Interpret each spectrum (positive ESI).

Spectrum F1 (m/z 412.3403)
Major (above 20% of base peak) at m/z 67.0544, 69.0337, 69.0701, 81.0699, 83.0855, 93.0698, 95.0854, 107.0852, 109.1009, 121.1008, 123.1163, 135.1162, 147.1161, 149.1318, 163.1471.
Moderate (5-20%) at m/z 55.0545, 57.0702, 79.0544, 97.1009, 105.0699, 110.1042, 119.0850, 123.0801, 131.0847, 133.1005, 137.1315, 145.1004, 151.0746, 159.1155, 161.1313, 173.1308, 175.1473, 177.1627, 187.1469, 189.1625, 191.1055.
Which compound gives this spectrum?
Low-mass fragments fit 123.1163 C9H15+, 119.0850 C9H11+, 109.1009 C8H13+, 107.0852 C8H11+, 105.0699 C8H9+, 97.1009 C7H13+, 95.0854 C7H11+, 93.0698 C7H9+, 83.0855 C6H11+, 81.0699 C6H9+, 79.0544 C6H7+, 69.0701 C5H9+, 69.0337 C4H5O+, 67.0544 C5H7+, 57.0702 C4H9+, 55.0545 C4H7+. Elutes at 7.7 min.

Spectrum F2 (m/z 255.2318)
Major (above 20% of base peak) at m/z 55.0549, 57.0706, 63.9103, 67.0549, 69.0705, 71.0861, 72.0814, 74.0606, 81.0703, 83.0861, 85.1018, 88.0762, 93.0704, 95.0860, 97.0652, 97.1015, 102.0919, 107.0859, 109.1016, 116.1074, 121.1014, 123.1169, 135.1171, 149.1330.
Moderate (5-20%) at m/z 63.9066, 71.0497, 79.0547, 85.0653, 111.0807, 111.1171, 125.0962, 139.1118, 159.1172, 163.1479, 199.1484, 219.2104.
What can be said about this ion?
Low-mass fragments fit 123.1169 C9H15+, 111.1171 C8H15+, 111.0807 C7H11O+, 109.1016 C8H13+, 97.1015 C7H13+, 97.0652 C6H9O+, 95.0860 C7H11+, 85.1018 C6H13+, 85.0653 C5H9O+, 83.0861 C6H11+, 81.0703 C6H9+, 71.0861 C5H11+, 71.0497 C4H7O+, 69.0705 C5H9+, 67.0549 C5H7+, 57.0706 C4H9+, 55.0549 C4H7+. Elutes at 7.2 min.

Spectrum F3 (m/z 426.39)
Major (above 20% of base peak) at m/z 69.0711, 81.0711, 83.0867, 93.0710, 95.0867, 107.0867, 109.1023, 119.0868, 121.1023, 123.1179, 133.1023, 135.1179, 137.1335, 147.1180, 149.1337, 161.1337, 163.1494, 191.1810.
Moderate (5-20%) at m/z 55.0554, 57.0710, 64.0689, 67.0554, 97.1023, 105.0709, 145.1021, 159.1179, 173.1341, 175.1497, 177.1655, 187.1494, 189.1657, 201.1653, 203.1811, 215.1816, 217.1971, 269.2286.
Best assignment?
Low-mass fragments fit 161.1337 C12H17+, 159.1179 C12H15+, 145.1021 C11H13+, 137.1335 C10H17+, 123.1179 C9H15+, 105.0709 C8H9+. Elutes at 7.6 min.

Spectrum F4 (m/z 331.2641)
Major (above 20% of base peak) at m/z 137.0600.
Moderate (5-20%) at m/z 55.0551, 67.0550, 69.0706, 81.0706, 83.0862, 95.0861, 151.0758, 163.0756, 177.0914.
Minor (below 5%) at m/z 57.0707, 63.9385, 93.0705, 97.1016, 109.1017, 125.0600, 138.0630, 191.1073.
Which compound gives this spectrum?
Low-mass fragments fit 95.0861 C7H11+, 83.0862 C6H11+, 81.0706 C6H9+, 69.0706 C5H9+, 67.0550 C5H7+, 55.0551 C4H7+. Elutes at 7.7 min.

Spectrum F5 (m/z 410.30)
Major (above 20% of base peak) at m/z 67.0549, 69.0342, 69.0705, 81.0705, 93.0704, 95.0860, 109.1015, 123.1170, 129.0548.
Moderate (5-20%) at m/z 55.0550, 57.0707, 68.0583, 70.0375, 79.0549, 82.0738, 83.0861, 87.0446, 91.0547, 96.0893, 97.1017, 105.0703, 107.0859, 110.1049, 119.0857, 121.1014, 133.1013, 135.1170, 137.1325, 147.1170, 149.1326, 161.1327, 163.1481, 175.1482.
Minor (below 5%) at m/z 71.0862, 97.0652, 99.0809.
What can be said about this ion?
Low-mass fragments fit 163.1481 C12H19+, 161.1327 C12H17+, 149.1326 C11H17+, 137.1325 C10H17+, 123.1170 C9H15+, 119.0857 C9H11+, 109.1015 C8H13+, 107.0859 C8H11+, 105.0703 C8H9+, 97.1017 C7H13+, 95.0860 C7H11+, 93.0704 C7H9+, 91.0547 C7H7+, 87.0446 C4H7O2+, 83.0861 C6H11+, 81.0705 C6H9+, 79.0549 C6H7+, 69.0705 C5H9+, 69.0342 C4H5O+, 67.0549 C5H7+, 57.0707 C4H9+, 55.0550 C4H7+. Elutes at 7.1 min.

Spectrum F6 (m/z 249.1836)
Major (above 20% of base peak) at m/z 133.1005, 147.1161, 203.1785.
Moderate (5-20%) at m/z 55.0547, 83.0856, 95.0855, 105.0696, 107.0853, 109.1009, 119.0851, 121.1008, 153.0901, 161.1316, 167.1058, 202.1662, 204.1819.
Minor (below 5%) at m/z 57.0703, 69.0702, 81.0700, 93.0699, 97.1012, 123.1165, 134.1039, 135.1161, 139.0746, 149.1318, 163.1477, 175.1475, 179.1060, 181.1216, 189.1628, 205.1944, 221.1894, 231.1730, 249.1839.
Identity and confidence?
Low-mass fragments fit 119.0851 C9H11+, 109.1009 C8H13+, 107.0853 C8H11+, 105.0696 C8H9+, 95.0855 C7H11+, 83.0856 C6H11+, 55.0547 C4H7+. Elutes at 7.8 min.

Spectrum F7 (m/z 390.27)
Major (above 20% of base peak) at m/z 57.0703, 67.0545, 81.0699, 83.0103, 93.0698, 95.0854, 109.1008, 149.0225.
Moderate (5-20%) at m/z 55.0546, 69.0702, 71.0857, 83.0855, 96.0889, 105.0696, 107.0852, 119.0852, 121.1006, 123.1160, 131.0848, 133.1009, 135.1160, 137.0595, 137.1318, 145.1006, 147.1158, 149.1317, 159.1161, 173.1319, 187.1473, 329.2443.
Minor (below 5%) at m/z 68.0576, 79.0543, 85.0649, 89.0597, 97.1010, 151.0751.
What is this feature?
Low-mass fragments fit 173.1319 C13H17+, 145.1006 C11H13+, 131.0848 C10H11+, 119.0852 C9H11+, 109.1008 C8H13+, 107.0852 C8H11+, 105.0696 C8H9+, 95.0854 C7H11+, 93.0698 C7H9+, 83.0855 C6H11+, 81.0699 C6H9+, 71.0857 C5H11+, 69.0702 C5H9+, 67.0545 C5H7+, 57.0703 C4H9+, 55.0546 C4H7+. Elutes at 7.7 min.

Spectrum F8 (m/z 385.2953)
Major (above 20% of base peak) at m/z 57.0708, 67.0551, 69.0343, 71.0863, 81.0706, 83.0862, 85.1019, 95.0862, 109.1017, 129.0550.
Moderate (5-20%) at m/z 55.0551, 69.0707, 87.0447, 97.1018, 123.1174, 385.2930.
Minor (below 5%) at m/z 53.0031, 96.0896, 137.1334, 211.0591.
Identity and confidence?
Low-mass fragments fit 129.0550 C6H9O3+, 123.1174 C9H15+, 109.1017 C8H13+, 97.1018 C7H13+, 95.0862 C7H11+, 87.0447 C4H7O2+, 85.1019 C6H13+, 83.0862 C6H11+, 81.0706 C6H9+, 71.0863 C5H11+, 69.0707 C5H9+, 69.0343 C4H5O+, 67.0551 C5H7+, 57.0708 C4H9+, 55.0551 C4H7+. Elutes at 7.5 min.

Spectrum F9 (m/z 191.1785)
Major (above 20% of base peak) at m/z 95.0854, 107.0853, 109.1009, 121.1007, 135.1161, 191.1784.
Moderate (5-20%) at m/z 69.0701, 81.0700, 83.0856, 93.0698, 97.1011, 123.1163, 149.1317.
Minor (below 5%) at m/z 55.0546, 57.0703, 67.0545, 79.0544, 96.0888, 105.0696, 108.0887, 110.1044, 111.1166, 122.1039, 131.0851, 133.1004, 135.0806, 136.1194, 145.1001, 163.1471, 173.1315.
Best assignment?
Low-mass fragments fit 123.1163 C9H15+, 109.1009 C8H13+, 107.0853 C8H11+, 97.1011 C7H13+, 95.0854 C7H11+, 93.0698 C7H9+, 83.0856 C6H11+, 81.0700 C6H9+, 69.0701 C5H9+, 55.0546 C4H7+. Elutes at 7.7 min.

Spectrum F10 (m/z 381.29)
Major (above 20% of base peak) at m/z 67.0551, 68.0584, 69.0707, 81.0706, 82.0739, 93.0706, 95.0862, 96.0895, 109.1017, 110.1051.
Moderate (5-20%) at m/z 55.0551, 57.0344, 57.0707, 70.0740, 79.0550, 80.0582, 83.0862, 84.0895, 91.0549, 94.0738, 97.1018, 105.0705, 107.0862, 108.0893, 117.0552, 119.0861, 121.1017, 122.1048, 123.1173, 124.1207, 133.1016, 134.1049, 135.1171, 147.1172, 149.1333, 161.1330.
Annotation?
Low-mass fragments fit 161.1330 C12H17+, 149.1333 C11H17+, 123.1173 C9H15+, 119.0861 C9H11+, 117.0552 C5H9O3+, 109.1017 C8H13+, 107.0862 C8H11+, 105.0705 C8H9+, 97.1018 C7H13+, 95.0862 C7H11+, 93.0706 C7H9+, 91.0549 C7H7+, 83.0862 C6H11+, 81.0706 C6H9+, 79.0550 C6H7+, 69.0707 C5H9+, 67.0551 C5H7+, 57.0707 C4H9+, 57.0344 C3H5O+, 55.0551 C4H7+. Elutes at 7.5 min.

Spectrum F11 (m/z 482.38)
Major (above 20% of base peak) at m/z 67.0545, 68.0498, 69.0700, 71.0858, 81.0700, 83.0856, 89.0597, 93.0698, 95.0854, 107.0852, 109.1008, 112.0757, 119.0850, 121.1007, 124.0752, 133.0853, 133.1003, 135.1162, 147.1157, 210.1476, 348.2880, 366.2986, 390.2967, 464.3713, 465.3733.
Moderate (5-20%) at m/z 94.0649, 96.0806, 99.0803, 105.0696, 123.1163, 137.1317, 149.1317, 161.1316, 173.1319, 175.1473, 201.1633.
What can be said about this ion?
Low-mass fragments fit 173.1319 C13H17+, 123.1163 C9H15+, 119.0850 C9H11+, 109.1008 C8H13+, 107.0852 C8H11+, 105.0696 C8H9+, 96.0806 C6H10N+, 95.0854 C7H11+, 94.0649 C6H8N+, 93.0698 C7H9+, 89.0597 C4H9O2+, 83.0856 C6H11+, 81.0700 C6H9+, 71.0858 C5H11+, 69.0700 C5H9+, 68.0498 C4H6N+, 67.0545 C5H7+. Elutes at 7.7 min.

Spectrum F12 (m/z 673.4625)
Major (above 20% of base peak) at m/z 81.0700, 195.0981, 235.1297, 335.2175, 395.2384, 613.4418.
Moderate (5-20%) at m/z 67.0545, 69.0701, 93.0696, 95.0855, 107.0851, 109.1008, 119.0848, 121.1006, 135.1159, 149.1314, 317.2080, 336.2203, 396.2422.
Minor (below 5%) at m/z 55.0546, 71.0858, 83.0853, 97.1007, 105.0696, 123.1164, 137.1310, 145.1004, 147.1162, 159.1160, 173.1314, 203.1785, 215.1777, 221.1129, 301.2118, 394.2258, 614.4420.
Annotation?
Low-mass fragments fit 119.0848 C9H11+, 109.1008 C8H13+, 107.0851 C8H11+, 95.0855 C7H11+, 93.0696 C7H9+, 81.0700 C6H9+, 69.0701 C5H9+, 67.0545 C5H7+. Elutes at 7.8 min.

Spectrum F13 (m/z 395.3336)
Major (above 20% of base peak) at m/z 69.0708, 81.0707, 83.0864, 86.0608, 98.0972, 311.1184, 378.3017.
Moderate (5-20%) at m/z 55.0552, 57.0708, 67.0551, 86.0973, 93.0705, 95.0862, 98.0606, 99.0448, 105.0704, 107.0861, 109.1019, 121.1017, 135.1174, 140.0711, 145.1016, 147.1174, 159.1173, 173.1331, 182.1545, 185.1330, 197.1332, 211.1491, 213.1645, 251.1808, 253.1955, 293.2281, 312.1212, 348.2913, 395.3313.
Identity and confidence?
Low-mass fragments fit 173.1331 C13H17+, 159.1173 C12H15+, 145.1016 C11H13+, 140.0711 C7H10NO2+, 109.1019 C8H13+, 107.0861 C8H11+, 105.0704 C8H9+, 99.0448 C5H7O2+, 98.0972 C6H12N+, 98.0606 C5H8NO+, 95.0862 C7H11+, 93.0705 C7H9+, 86.0973 C5H12N+, 86.0608 C4H8NO+, 83.0864 C6H11+, 81.0707 C6H9+, 69.0708 C5H9+, 67.0551 C5H7+, 57.0708 C4H9+, 55.0552 C4H7+. Elutes at 7.4 min.

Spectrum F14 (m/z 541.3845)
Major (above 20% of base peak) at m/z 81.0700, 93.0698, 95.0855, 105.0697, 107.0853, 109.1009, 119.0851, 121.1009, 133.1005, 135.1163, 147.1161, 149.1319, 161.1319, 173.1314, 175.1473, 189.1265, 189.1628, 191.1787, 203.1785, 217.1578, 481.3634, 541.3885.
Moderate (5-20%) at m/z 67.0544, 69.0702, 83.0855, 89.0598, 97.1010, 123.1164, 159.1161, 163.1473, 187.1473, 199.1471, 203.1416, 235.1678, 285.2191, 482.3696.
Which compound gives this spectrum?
Low-mass fragments fit 161.1319 C12H17+, 149.1319 C11H17+, 123.1164 C9H15+, 119.0851 C9H11+, 109.1009 C8H13+, 107.0853 C8H11+, 105.0697 C8H9+, 97.1010 C7H13+, 95.0855 C7H11+, 93.0698 C7H9+, 89.0598 C4H9O2+, 83.0855 C6H11+, 81.0700 C6H9+, 69.0702 C5H9+, 67.0544 C5H7+. Elutes at 7.8 min.

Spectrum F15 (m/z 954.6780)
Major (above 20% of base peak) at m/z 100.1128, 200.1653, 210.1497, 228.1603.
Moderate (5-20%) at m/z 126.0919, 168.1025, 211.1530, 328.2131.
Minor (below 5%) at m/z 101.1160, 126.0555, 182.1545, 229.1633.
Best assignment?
Low-mass fragments fit 126.0919 C7H12NO+, 100.1128 C6H14N+. Elutes at 7.5 min.

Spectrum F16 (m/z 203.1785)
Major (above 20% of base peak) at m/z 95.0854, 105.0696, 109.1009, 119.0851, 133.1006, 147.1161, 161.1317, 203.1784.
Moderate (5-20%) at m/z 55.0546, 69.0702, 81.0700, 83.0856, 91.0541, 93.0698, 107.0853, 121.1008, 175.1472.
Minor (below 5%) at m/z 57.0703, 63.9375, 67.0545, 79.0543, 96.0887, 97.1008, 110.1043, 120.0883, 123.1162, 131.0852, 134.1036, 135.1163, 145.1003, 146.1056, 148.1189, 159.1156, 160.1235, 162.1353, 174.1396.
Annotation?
Low-mass fragments fit 123.1162 C9H15+, 119.0851 C9H11+, 109.1009 C8H13+, 107.0853 C8H11+, 105.0696 C8H9+, 95.0854 C7H11+, 93.0698 C7H9+, 91.0541 C7H7+, 83.0856 C6H11+, 81.0700 C6H9+, 69.0702 C5H9+, 67.0545 C5H7+, 55.0546 C4H7+. Elutes at 7.7 min.

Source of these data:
Sample origin: Euphorbiaceae
Instrument: Q-Exactive Plus
Preparation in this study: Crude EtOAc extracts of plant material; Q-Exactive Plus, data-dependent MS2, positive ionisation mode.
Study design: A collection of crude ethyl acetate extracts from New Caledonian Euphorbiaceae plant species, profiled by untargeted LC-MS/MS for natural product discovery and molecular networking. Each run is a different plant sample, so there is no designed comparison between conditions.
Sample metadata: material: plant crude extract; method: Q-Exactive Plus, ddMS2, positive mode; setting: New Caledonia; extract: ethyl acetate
Study: New Caledonian Euphorbiaceae part1
MassIVE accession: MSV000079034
